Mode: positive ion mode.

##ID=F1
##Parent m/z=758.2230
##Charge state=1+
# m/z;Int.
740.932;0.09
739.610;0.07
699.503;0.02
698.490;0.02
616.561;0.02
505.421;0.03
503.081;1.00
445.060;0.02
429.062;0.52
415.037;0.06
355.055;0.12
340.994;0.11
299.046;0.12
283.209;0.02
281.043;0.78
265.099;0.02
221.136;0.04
Likely siloxane background ion. This scan alone may not settle the call. Estimated probability 0.93. tR 1366 s.

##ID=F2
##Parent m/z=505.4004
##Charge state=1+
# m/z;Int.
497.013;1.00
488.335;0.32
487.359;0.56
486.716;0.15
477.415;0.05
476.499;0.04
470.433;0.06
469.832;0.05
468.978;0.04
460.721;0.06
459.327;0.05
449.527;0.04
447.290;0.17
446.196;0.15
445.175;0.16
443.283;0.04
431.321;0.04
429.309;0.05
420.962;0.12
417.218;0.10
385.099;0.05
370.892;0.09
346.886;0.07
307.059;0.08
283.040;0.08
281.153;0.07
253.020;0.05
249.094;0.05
Best ion formula, uncertain: C30H53N2O4+. This scan alone may not settle the call. Much of the strong signal is not assigned to this ion. tR 1364 s.

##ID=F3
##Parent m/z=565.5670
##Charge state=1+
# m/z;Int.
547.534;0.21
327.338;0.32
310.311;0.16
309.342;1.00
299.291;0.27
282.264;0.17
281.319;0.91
Best ion formula, uncertain: C36H73N2O2+. This scan alone may not settle the call. tR 1364 s.

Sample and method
Instrument: LTQ Velos ETD
Method: LC-MS/MS lipidomics, positive mode
Run type: pooled QC
Study: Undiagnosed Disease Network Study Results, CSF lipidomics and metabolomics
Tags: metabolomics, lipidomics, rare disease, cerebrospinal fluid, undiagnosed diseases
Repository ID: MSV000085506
